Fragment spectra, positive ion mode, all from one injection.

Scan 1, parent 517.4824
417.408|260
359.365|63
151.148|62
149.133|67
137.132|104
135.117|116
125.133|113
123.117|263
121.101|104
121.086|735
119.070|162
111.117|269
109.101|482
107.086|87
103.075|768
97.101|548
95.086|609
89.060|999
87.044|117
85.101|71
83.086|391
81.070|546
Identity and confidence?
Ranked ion formulas (unconfirmed): C31H65O5+ (score 0.69, explains 100%). The first would be C31H64O5 as [M+H]+. Assuming C31H65O5+: assigned ions: 417.408 C29H53O+, 151.148 C11H19+, 149.133 C11H17+, 137.132 C10H17+, 135.117 C10H15+, 125.133 C9H17+, 123.117 C9H15+, 121.101 C9H13+, 121.086 C5H13O3+, 119.070 C5H11O3+, 111.117 C8H15+, 109.101 C8H13+, 107.086 C8H11+, 103.075 C5H11O2+, 97.101 C7H13+, 95.086 C7H11+, 87.044 C4H7O2+, 85.101 C6H13+, 83.086 C6H11+, 81.070 C6H9+. tR 10.2 min.

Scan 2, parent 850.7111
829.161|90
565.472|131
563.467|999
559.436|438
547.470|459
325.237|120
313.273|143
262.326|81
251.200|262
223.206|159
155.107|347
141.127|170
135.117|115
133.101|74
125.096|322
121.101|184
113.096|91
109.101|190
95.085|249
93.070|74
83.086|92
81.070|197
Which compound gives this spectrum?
Best ion formula, uncertain: C51H96NO8+. tR 10.2 min.
Fragment ions: 81.070 C6H9+ | 83.086 C6H11+ | 93.070 C7H9+ | 95.085 C7H11+ | 109.101 C8H13+ | 113.096 C7H13O+ | 121.101 C9H13+ | 125.096 C8H13O+ | 133.101 C10H13+ | 135.117 C10H15+ | 141.127 C9H17O+ | 155.107 C9H15O2+ | 223.206 C15H27O+ | 251.200 C16H27O2+ | 313.273 C19H37O3+ | 325.237 C19H33O4+ | 547.470 C35H63O4+ | 563.467 C35H63O5+

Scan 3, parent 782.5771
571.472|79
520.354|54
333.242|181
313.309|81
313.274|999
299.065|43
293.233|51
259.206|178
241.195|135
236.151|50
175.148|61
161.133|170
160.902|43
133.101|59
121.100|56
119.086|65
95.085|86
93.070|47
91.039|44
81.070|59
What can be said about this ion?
Fragments with one fitting formula: 161.133 C12H17+, 133.101 C10H13+, 119.086 C9H11+, 95.085 C7H11+, 81.070 C6H9+. tR 10.3 min.

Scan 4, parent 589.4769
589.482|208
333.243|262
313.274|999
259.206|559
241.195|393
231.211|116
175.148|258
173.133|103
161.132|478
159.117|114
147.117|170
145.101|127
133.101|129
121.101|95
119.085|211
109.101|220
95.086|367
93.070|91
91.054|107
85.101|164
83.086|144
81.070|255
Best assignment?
Fragments with one fitting formula: 173.133 C13H17+, 161.132 C12H17+, 159.117 C12H15+, 147.117 C11H15+, 145.101 C11H13+, 133.101 C10H13+, 121.101 C9H13+, 119.085 C9H11+, 109.101 C8H13+, 95.086 C7H11+, 93.070 C7H9+, 91.054 C7H7+, 85.101 C6H13+, 83.086 C6H11+, 81.070 C6H9+. Ranked ion formulas (unconfirmed): C32H65N2O7+ (score 0.30, explains 95%). tR 10.3 min.

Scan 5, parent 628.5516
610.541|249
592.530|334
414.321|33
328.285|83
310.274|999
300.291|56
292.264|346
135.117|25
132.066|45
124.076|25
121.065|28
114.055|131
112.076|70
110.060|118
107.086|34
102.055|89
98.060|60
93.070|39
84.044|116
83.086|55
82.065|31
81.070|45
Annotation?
A weak lead: Cer 37:1;O5, C37H73NO6, [M+H]+. tR 10.4 min.
Fragment ions: 81.070 C6H9+ | 83.086 C6H11+ | 84.044 C4H6NO+ | 98.060 C5H8NO+ | 102.055 C4H8NO2+ | 110.060 C6H8NO+ | 112.076 C6H10NO+ | 114.055 C5H8NO2+ | 132.066 C5H10NO3+ | 292.264 C19H34NO+ | 300.291 C18H38NO2+ | 310.274 C19H36NO2+ | 328.285 C19H38NO3+ | 592.530 C37H70NO4+ (loss of 2 H2O) | 610.541 C37H72NO5+ (loss of H2O)

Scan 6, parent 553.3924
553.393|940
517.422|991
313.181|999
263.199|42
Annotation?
[M+Na]+ of C30H58O5S; probably CCCCCCCCCCCCOC(=O)CCSCCC(=O)OCCCCCCC(O)CCCCC or a near isomer. Likely class: Carboxylic acids and derivatives. This ion alone may not settle the call. tR 10.4 min.
Fragment ions: 263.199 C15H28NaO2+ | 313.181 C15H30NaO3S+ | 553.393 precursor

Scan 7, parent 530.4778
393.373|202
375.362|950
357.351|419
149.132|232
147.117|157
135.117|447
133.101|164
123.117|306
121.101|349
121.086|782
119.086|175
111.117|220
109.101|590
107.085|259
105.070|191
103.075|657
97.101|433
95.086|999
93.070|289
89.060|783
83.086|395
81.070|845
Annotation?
Ion C31H64NO5+, likely [M+NH4]+ of C31H60O5; structure open. tR 10.5 min.
Fragment ions: 81.070 C6H9+ | 83.086 C6H11+ | 93.070 C7H9+ | 95.086 C7H11+ | 97.101 C7H13+ | 103.075 C5H11O2+ | 105.070 C8H9+ | 107.085 C8H11+ | 109.101 C8H13+ | 111.117 C8H15+ | 119.086 C9H11+ | 121.086 C5H13O3+ | 121.101 C9H13+ | 123.117 C9H15+ | 133.101 C10H13+ | 135.117 C10H15+ | 147.117 C11H15+ | 149.132 C11H17+

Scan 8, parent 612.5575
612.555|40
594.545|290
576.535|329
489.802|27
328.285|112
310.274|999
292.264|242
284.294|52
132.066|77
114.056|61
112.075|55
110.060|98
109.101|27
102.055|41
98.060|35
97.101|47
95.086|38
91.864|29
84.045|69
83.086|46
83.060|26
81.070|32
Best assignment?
A weak lead: Cer 37:1;O4, C37H73NO5, [M+H]+. tR 10.8 min.
Fragment ions: 83.086 C6H11+ | 84.045 C4H6NO+ | 97.101 C7H13+ | 102.055 C4H8NO2+ | 110.060 C6H8NO+ | 112.075 C6H10NO+ | 114.056 C5H8NO2+ | 132.066 C5H10NO3+ | 284.294 C18H38NO+ | 292.264 C19H34NO+ | 310.274 C19H36NO2+ | 328.285 C19H38NO3+ | 576.535 C37H70NO3+ (loss of 2 H2O) | 594.545 C37H72NO4+ (loss of H2O) | 612.555 precursor

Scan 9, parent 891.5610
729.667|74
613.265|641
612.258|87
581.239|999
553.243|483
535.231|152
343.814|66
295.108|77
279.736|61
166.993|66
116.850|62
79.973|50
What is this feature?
Best ion formula, uncertain: C54H75N4O7+. This ion alone may not settle the call. tR 10.8 min.
Fragment ions: 166.993 C2H3N2O7+ | 295.108 C17H15N2O3+ | 535.231 C29H33N3O7+• | 553.243 C32H33N4O5+ | 581.239 C33H33N4O6+ | 613.265 C34H37N4O7+

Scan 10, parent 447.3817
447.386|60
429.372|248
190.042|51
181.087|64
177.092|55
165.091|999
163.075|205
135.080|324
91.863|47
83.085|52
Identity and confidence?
Ion C29H51O3+, likely [M+H]+ of C29H50O3; structure open. Likely class: Prenol lipids. tR 10.9 min.
Ranked candidates for C29H50O3 [M+H]+: Tocopherylquinone, CC1=C(C)C(=O)C(CCC(C)(O)CCCC(C)CCCC(C)CCCC(C)C)=C(C)C1=O: 50% | CC1=C(C)C(=O)C2(CCC(C)CCCC(C)CCCC(C)CCCC(C)C)OC2(C)C1=O: 6% | CC1=C(C)C2=C(CCC(C)(CCCC(C)CCCC(C)CCCC(C)C)O2)C(C)(O)C1=O: 6% | Cc1c(O)c(C)c2c(c1CO)OC(C)(CCCC(C)CCCC(C)CCCC(C)C)CC2: 5% | CC1=C(C)C(C)(O)C(=O)C2=C1OC(C)(CCCC(C)CCCC(C)CCCC(C)C)CC2: 4% | not listed: 29%
Fragment ions: 83.085 C6H11+ | 135.080 C9H11O+ | 163.075 C10H11O2+ | 165.091 C10H13O2+ | 177.092 C11H13O2+ | 181.087 C10H13O3+ | 429.372 C29H49O2+ (loss of H2O) | 447.386 precursor

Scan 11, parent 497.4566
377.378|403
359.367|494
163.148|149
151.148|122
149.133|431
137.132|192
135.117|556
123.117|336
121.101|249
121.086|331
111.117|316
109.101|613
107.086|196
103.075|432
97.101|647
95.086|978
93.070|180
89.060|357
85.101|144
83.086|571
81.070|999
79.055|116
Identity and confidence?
Best ion formula, uncertain: C31H61O4+. tR 10.9 min.
Fragment ions: 79.055 C6H7+ | 81.070 C6H9+ | 83.086 C6H11+ | 85.101 C6H13+ | 93.070 C7H9+ | 95.086 C7H11+ | 97.101 C7H13+ | 103.075 C5H11O2+ | 107.086 C8H11+ | 109.101 C8H13+ | 111.117 C8H15+ | 121.086 C5H13O3+ | 121.101 C9H13+ | 123.117 C9H15+ | 135.117 C10H15+ | 137.132 C10H17+ | 149.133 C11H17+ | 151.148 C11H19+ | 163.148 C12H19+ | 377.378 C26H49O+ (loss of C5H12O3)

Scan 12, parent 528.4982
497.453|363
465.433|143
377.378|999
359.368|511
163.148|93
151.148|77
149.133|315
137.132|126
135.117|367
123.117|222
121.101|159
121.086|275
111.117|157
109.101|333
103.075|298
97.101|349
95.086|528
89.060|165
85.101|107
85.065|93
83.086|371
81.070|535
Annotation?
Fragments with one fitting formula: 163.148 C12H19+, 151.148 C11H19+, 149.133 C11H17+, 137.132 C10H17+, 135.117 C10H15+, 123.117 C9H15+, 121.101 C9H13+, 121.086 C5H13O3+, 111.117 C8H15+, 109.101 C8H13+, 97.101 C7H13+, 95.086 C7H11+, 89.060 C4H9O2+, 85.101 C6H13+, 85.065 C5H9O+, 83.086 C6H11+, 81.070 C6H9+. Commonly read as 89.060 (polyethylene glycol unit), though other structures fit. Ranked ion formulas (unconfirmed): C32H66NO4+ (score 0.43, explains 79%). tR 11.0 min.

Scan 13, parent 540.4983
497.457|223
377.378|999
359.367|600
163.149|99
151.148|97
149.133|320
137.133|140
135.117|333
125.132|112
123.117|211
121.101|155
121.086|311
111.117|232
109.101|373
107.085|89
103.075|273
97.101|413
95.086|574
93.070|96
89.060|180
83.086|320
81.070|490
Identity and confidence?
Ranked ion formulas (unconfirmed): C33H66NO4+ (score 0.89, explains 93%). Assuming C33H66NO4+: fragments: 497.457 C31H61O4+, 377.378 C26H49O+, 163.149 C12H19+, 151.148 C11H19+, 149.133 C11H17+, 137.133 C10H17+, 135.117 C10H15+, 125.132 C9H17+, 123.117 C9H15+, 121.101 C9H13+, 121.086 C5H13O3+, 111.117 C8H15+, 109.101 C8H13+, 107.085 C8H11+, 103.075 C5H11O2+, 97.101 C7H13+, 95.086 C7H11+, 93.070 C7H9+, 83.086 C6H11+, 81.070 C6H9+. tR 11.0 min.

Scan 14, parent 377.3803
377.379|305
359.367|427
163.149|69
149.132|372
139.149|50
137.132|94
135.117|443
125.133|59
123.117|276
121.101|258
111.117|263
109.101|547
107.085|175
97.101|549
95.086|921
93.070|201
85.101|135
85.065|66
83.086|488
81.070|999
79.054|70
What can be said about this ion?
Fragments with one fitting formula: 163.149 C12H19+, 149.132 C11H17+, 137.132 C10H17+, 135.117 C10H15+, 125.133 C9H17+, 123.117 C9H15+, 121.101 C9H13+, 111.117 C8H15+, 109.101 C8H13+, 107.085 C8H11+, 97.101 C7H13+, 95.086 C7H11+, 93.070 C7H9+, 85.101 C6H13+, 85.065 C5H9O+, 83.086 C6H11+, 81.070 C6H9+, 79.054 C6H7+. tR 11.0 min.

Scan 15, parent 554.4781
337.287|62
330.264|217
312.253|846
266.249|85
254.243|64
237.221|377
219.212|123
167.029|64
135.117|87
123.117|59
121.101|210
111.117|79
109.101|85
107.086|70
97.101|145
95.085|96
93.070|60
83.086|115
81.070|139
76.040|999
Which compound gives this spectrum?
[M+H]+ of C33H63NO5; a weak lead is CC(C)CCCCCCCCCCCC(=O)OC(CCCCCCCCCCC(C)C)CC(=O)NCC(=O)O or something close to it. Likely class: Carboxylic acids and derivatives. tR 11.1 min.
Ranked candidates for C33H63NO5 [M+H]+: Topostin B-553, CCCCCCCCCCCCCC(CC(=O)NCC(=O)O)OC(=O)CCCCCCCCCCCC(C)C: 10% | CC(C)CCCCCCCCCCCC(=O)OC(CCCCCCCCCCC(C)C)CC(=O)NCC(=O)O: 5% | not listed: 85%
Fragment ions: 76.040 C2H6NO2+ | 81.070 C6H9+ | 83.086 C6H11+ | 93.070 C7H9+ | 95.085 C7H11+ | 97.101 C7H13+ | 107.086 C8H11+ | 109.101 C8H13+ | 111.117 C8H15+ | 121.101 C9H13+ | 123.117 C9H15+ | 135.117 C10H15+ | 219.212 C16H27+ | 237.221 C16H29O+ | 266.249 C17H32NO+ | 312.253 C18H34NO3+ | 330.264 C18H36NO4+

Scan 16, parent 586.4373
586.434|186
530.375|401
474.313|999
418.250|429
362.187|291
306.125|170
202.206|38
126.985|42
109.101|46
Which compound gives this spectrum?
Ion C36H61NO3P+, likely [M+H]+ of C36H60NO3P; structure open. Likely class: Benzene and substituted derivatives. tR 11.1 min.
Ranked candidates for C36H60NO3P [M+H]+: CCCCN(CCCC)P(=O)(Oc1ccc(C(C)(C)C)cc1C(C)(C)C)Oc1ccc(C(C)(C)C)cc1C(C)(C)C (in silico): 11% | CC(C)(C)c1cc(C(C)(C)C)c(OP(N)(=O)Oc2c(C(C)(C)C)cc(C(C)(C)C)cc2C(C)(C)C)c(C(C)(C)C)c1 (in silico): 3% | not listed: 86%
Fragment ions: 109.101 C8H13+ | 306.125 C16H21NO3P+ | 362.187 C20H29NO3P+ | 418.250 C24H37NO3P+ (loss of C12H24) | 474.313 C28H45NO3P+ (loss of C8H16) | 530.375 C32H53NO3P+ (loss of C4H8) | 586.434 precursor

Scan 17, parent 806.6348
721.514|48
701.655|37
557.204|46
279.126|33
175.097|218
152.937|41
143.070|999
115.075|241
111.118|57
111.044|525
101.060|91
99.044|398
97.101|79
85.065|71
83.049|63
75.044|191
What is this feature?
Fragments with one fitting formula: 143.070 C7H11O3+, 111.118 C8H15+, 111.044 C6H7O2+, 101.060 C5H9O2+, 99.044 C5H7O2+, 97.101 C7H13+, 85.065 C5H9O+, 83.049 C5H7O+, 75.044 C3H7O2+. tR 11.5 min.

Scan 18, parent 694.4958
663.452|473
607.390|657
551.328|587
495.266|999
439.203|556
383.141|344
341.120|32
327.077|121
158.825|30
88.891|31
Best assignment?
Neutral losses: CH5N to 663.452. Ranked ion formulas (unconfirmed): C43H69NO4P+ (score 0.11, explains 94%). tR 11.8 min.

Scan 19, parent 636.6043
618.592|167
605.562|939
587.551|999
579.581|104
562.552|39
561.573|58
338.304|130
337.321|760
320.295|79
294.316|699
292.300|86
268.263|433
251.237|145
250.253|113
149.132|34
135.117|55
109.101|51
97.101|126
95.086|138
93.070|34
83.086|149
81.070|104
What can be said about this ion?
Neutral losses: H2O to 618.592, CH5N to 605.562. Ranked ion formulas (unconfirmed): C39H78N3O3+ (score 0.88, explains 98%). The first would be C39H77N3O3 as [M+H]+. Assuming C39H78N3O3+: peaks explained: 618.592 C39H76N3O2+, 605.562 C38H73N2O3+, 587.551 C38H71N2O2+, 579.581 C37H75N2O2+, 561.573 C37H73N2O+, 338.304 C21H40NO2+, 337.321 C21H41N2O+, 320.295 C21H38NO+, 294.316 C20H40N+, 292.300 C20H38N+, 268.263 C17H34NO+, 251.237 C17H31O+, 250.253 C17H32N+, 135.117 C10H15+, 109.101 C8H13+, 97.101 C7H13+, 95.086 C7H11+, 83.086 C6H11+, 81.070 C6H9+. tR 12.1 min.

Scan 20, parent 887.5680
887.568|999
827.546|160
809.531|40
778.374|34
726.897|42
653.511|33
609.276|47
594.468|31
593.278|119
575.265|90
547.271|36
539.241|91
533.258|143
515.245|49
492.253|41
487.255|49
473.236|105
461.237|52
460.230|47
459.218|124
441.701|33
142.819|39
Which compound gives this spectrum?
Best ion formula, uncertain: C55H75N4O6+. Likely class: Tetrapyrroles and derivatives. tR 13.2 min.
Fragment ions: 460.230 C23H32N4O6+• | 461.237 C32H31NO2+• | 487.255 C25H35N4O6+ | 492.253 C33H34NO3+ | 533.258 C35H35NO4+• | 539.241 C34H35O6+ | 547.271 C34H35N4O3+ | 575.265 C35H35N4O4+ | 593.278 C35H37N4O5+ | 594.468 C42H60NO+ | 809.531 C50H71N3O6+• | 827.546 C53H71N4O4+ (loss of C2H4O2) | 887.568 precursor

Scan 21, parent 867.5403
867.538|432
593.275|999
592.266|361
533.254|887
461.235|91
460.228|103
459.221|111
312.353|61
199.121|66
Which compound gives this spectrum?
Best ion formula, uncertain: C55H71N4O5+. tR 13.5 min.
Fragment ions: 459.221 C32H29NO2+• | 460.228 C32H30NO2+ | 461.235 C30H29N4O+ | 533.254 C33H33N4O3+ | 592.266 C35H36N4O5+• | 593.275 C35H37N4O5+ | 867.538 precursor

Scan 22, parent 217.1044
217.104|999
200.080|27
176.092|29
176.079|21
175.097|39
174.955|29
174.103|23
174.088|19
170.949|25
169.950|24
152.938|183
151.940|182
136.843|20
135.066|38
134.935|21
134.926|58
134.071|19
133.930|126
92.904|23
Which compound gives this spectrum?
Likely inorganic or metal-containing ion. This scan alone may not settle the call. tR 13.7 min.

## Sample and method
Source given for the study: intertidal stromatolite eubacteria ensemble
MS platform: Q Exactive
Preparation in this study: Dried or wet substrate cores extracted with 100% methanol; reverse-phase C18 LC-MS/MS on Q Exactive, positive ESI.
Core depth: bottom
Extract: methanol (100%)
Setting: Lower of pool
Time: day 1
Method: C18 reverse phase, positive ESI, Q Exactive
Material: stromatolite substrate core
Dataset: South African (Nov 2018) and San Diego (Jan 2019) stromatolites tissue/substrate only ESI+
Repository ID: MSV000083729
